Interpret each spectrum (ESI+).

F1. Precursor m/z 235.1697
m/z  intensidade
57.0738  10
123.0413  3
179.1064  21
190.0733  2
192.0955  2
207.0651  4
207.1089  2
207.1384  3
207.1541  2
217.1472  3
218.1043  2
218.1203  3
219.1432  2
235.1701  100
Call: C15H23O2+; most likely C15H22O2 as [M+H]+. No structure assigned. Retention 0.1 min.

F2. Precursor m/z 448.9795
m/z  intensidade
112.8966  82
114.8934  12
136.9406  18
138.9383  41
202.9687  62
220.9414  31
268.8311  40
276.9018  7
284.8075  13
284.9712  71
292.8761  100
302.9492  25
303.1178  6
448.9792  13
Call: Likely inorganic or metal-containing ion. (p = 0.80). Retention 0.4 min.

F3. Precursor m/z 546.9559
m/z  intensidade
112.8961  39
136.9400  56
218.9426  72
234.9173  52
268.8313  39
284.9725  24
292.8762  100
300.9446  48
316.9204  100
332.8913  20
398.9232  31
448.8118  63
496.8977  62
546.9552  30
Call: Likely inorganic or metal-containing ion. (p = 0.80). Retention 0.4 min.

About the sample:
Source: Mus musculus
Material: retinal tissue
Method: QTOF positive mode
Time: 1 year old
Sex: female
Genotype: ABCA1/ABCG1 double knockout, macrophage specific (LysM Cre)
Study: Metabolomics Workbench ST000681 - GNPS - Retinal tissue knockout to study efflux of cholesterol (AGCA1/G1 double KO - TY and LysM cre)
